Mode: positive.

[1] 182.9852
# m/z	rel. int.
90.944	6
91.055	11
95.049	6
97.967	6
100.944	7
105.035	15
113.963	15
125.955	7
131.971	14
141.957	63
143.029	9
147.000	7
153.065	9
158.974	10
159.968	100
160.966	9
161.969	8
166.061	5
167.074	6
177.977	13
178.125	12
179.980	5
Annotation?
Likely inorganic or metal-containing ion. Estimated probability 0.80. Retention time: 59 s.

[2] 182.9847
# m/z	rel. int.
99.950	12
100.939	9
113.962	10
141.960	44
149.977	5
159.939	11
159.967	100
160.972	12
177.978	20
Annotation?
Likely inorganic or metal-containing ion. Estimated probability 0.80. Retention time: 62 s.

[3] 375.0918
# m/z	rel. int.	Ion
85.030	3
91.053	5
105.032	10
127.038	100	C6H7O3+
128.042	8
130.044	3
135.046	5
138.040	4
145.024	5
147.046	15
157.088	3
163.036	25
164.039	4
225.044	3
246.046	5
267.007	5
271.179	3
274.905	5
288.066	3
342.136	2
355.135	3
357.075	2
Which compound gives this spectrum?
Ion C15H19O11+, likely [M+H]+ of C15H18O11; structure open. A better scan would help confirm this. Estimated probability 0.92. Retention time: 68 s.
Ranked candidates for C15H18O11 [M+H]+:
  Cc1occc(=O)c1OC1OC(COC(=O)CC(=O)O)C(O)C(O)C1O (in silico) 0.18
  other 0.82

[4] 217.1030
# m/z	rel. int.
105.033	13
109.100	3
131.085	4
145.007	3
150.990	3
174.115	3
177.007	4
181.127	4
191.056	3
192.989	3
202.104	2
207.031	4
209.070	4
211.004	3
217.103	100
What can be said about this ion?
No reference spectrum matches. Formula: undetermined. Neutral losses: HCl to 181.127. Retention time: 69 s.

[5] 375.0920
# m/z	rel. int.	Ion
105.032	11	C7H5O+
119.044	4
127.038	100	C6H7O3+
128.045	7
145.029	17	C9H5O2+
147.043	15	C9H7O2+
148.050	6
150.087	7
160.016	6
160.033	5
163.038	42	C9H7O3+
164.044	8
169.051	6
193.044	6
195.119	7
218.065	8
229.115	4
253.988	8
261.045	7	C6H13O11+
297.062	5
354.215	5
373.216	7
What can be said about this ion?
Ion C15H19O11+, likely [M+H]+ of C15H18O11; structure open. A better scan would help confirm this. Estimated probability 0.92. Retention time: 70 s.
Ranked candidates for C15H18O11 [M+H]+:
  Cc1occc(=O)c1OC1OC(COC(=O)CC(=O)O)C(O)C(O)C1O (in silico) 0.18
  other 0.82

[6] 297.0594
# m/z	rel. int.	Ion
86.099	2
104.891	2
105.034	100	C7H5O+
106.036	19
107.040	2
123.039	6
129.014	2
130.937	3
136.068	3
185.055	3
218.054	2
229.086	3
254.096	3
274.986	3
275.953	3
282.065	3
What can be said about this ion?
Ion formula probably C13H13O8+. A better scan would help confirm this. Estimated probability 0.70. Retention time: 72 s.
Ranked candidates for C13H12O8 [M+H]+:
  2-(2-benzoyloxy-2-oxoethyl)-2-hydroxybutanedioic acid, O=C(O)CC(O)(CC(=O)OC(=O)c1ccccc1)C(=O)O 0.07
  2-benzoyloxypropane-1,2,3-tricarboxylic acid, O=C(O)CC(CC(=O)O)(OC(=O)c1ccccc1)C(=O)O 0.05
  other 0.88

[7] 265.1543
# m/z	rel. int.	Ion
89.107	10	C4H13N2+
98.975	3
115.102	2
115.972	2
117.033	2
122.023	3
129.103	2
145.027	21	C9H5O2+
149.054	5
164.054	3
173.982	3
174.148	2
176.034	3
177.053	100	C10H9O3+ (C4H12N2 lost)
178.055	12
185.047	2
191.199	3
194.059	3
212.132	2
248.135	8
249.130	5
265.154	96	C14H21N2O3+ precursor
What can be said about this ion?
Likely Feruloylputrescine, COc1cc(C=CC(=O)NCCCCN)ccc1O or a close isomer (C14H20N2O3, [M+H]+). A better scan would help confirm this. Estimated probability 0.71. Retention time: 75 s.
Ranked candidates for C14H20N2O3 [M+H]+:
  Feruloylputrescine, COc1cc(C=CC(=O)NCCCCN)ccc1O 0.38
  COc1ccc(C=CC(=O)NCCCCN)cc1O 0.16
  other 0.46

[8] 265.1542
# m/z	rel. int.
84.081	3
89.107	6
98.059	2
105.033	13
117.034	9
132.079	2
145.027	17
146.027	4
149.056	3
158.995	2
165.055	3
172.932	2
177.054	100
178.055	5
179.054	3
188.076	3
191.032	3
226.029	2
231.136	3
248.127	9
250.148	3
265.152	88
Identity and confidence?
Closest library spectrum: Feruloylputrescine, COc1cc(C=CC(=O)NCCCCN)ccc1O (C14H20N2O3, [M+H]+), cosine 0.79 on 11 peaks; too weak to name it. Ranked ion formulas (unconfirmed): C14H21N2O3+ (score 0.90, explains 38%). If right, neutral C14H20N2O3, [M+H]+. Under C14H21N2O3+: fragments: 248.127 C14H18NO3+, 177.054 C10H9O3+, 117.034 C8H5O+, 105.033 C7H5O+, 89.107 C4H13N2+. Retention time: 76 s.

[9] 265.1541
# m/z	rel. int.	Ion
89.111	5
98.061	3
103.039	2
105.031	7
115.088	3
117.036	6
145.027	10	C9H5O2+
146.029	6
149.059	2
157.103	2
177.054	99	C10H9O3+ (C4H12N2 lost)
178.055	9
178.077	3
179.065	3
248.128	8	C14H18NO3+ (NH3 lost)
265.154	100	C14H21N2O3+ precursor
Annotation?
Likely Feruloylputrescine, COc1cc(C=CC(=O)NCCCCN)ccc1O or a close isomer (C14H20N2O3, [M+H]+). A better scan would help confirm this. Estimated probability 0.71. Retention time: 77 s.
Ranked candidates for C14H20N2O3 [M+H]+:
  Feruloylputrescine, COc1cc(C=CC(=O)NCCCCN)ccc1O 0.47
  COc1ccc(C=CC(=O)NCCCCN)cc1O 0.24
  other 0.29

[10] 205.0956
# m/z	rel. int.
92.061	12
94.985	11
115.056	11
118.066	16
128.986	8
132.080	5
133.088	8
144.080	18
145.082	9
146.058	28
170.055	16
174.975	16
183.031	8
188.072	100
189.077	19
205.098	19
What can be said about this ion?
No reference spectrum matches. Formula: undetermined. Retention time: 77 s.

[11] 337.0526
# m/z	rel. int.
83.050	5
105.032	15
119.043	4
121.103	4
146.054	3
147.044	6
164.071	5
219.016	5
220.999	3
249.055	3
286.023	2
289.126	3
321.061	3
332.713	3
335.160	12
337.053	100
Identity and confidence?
Ion formula C13H14NaO9+; adduct and structure open. Another ion of the same compound would help confirm this. Retention time: 83 s.

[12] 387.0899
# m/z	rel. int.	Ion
89.036	3
105.035	2
117.032	3
137.143	2
145.029	20	C9H5O2+
147.043	3
149.058	5	C9H9O2+
162.034	2
177.054	100	C10H9O3+
178.057	11
179.061	3
231.061	3
372.230	2
385.098	3
What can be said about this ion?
Ion C16H19O11+, likely [M+H]+ of C16H18O11; structure open. A better scan would help confirm this. Estimated probability 0.82. Retention time: 87 s.
Ranked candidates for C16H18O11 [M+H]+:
  O-Feruloylgalactaric acid, COc1cc(C=CC(=O)OC(C(=O)O)C(O)C(O)C(O)C(=O)O)ccc1O 0.23
  other 0.77

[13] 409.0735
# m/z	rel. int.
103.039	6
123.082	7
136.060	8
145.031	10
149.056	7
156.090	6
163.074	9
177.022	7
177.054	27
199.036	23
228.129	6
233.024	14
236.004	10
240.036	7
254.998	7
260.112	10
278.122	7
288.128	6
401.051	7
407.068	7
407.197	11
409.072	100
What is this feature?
Ion C16H18NaO11+, likely [M+Na]+ of C16H18O11; structure open. Retention time: 88 s.

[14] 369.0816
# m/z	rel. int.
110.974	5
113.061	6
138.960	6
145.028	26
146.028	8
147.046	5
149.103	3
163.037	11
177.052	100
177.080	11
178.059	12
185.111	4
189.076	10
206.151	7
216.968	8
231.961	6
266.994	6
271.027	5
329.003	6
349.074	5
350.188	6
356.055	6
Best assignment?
Ion formula probably C16H17O10+. A better scan would help confirm this. Some main peaks are unassigned, so the spectrum may be mixed. Retention time: 92 s.

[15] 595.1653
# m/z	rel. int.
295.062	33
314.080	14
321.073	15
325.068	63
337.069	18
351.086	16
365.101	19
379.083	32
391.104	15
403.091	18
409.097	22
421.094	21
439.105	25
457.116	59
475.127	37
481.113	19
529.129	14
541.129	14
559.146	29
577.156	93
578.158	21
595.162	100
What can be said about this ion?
Ion formula C27H31O15+; adduct and structure open. Retention time: 93 s.

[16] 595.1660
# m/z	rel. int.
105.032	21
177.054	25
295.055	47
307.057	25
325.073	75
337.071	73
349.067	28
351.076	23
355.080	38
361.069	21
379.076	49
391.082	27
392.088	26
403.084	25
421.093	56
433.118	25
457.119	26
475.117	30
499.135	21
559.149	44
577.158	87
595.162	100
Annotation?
Ion formula C27H31O15+; adduct and structure open. Retention time: 94 s.

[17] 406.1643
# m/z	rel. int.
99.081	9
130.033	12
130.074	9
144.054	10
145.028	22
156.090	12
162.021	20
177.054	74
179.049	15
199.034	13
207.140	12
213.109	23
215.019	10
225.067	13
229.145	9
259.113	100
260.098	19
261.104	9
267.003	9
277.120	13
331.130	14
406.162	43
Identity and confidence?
Ion formula probably C24H24NO5+. A better scan would help confirm this. Retention time: 96 s.

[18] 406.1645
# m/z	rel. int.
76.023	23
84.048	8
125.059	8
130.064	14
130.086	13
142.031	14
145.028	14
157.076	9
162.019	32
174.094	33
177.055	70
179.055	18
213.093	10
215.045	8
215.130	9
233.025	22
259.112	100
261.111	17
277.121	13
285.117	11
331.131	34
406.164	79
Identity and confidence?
Ion formula probably C24H24NO5+. A better scan would help confirm this. Retention time: 98 s.

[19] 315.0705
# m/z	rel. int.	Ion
101.025	5
102.089	5
103.075	4	C5H11O2+
105.033	100	C7H5O+
106.038	9
113.005	3
113.021	3
122.028	4
123.039	10
129.021	10
147.030	10
148.986	4
151.044	5
165.042	4
168.072	4
223.075	5
235.112	3
254.032	4
297.059	11	C13H13O8+ (H2O lost)
297.193	5
306.108	3
313.136	7
Best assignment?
Ion formula probably C13H15O9+. Another ion of the same compound would help confirm this. Estimated probability 0.88. Retention time: 98 s.

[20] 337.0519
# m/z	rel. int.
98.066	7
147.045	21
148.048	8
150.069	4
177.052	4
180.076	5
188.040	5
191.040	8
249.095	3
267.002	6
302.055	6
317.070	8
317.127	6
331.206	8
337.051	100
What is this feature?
Ion formula probably C13H14NaO9+. Another ion of the same compound would help confirm this. Retention time: 98 s.

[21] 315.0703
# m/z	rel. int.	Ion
104.944	7
105.033	100	C7H5O+
106.038	7
119.026	6
123.043	18	C7H7O2+
129.018	8	C5H5O4+
141.079	5
147.031	11
148.098	5
151.072	8
165.044	6
171.106	5
193.043	7
196.105	8
205.016	6
245.090	6
251.050	10
259.106	6
286.047	7
297.064	15
297.090	7
298.041	6
Best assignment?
Ion formula probably C13H15O9+. Another ion of the same compound would help confirm this. Estimated probability 0.67. Retention time: 99 s.

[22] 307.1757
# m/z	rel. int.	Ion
115.084	5
141.068	3
143.000	4
145.030	28
146.031	9
149.060	8	C9H9O2+
165.086	11
167.072	5
177.053	100	C8H7N3O2+•
178.056	17
219.034	6
220.005	5
231.053	4
248.102	3
249.135	6
263.110	3
265.146	4
285.012	4
290.144	8
291.110	5
305.147	6
307.176	61	C15H23N4O3+ precursor
Best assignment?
Ion C15H23N4O3+, likely [M+H]+ of C15H22N4O3; structure open. A better scan would help confirm this. Estimated probability 0.88. Retention time: 104 s.
Ranked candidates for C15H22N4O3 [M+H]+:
  Feruloyl agmatine, COc1cc(C=CC(=O)NCCCCNC(=N)N)ccc1O 0.17
  other 0.83

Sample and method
Organism or sample type: Citrus sinensis
MS platform: maXis 4G
Material: leaf
Extract: ethanol (100%)
Project: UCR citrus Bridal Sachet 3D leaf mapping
Keywords: citrus, orange, HLB, greening, leaf
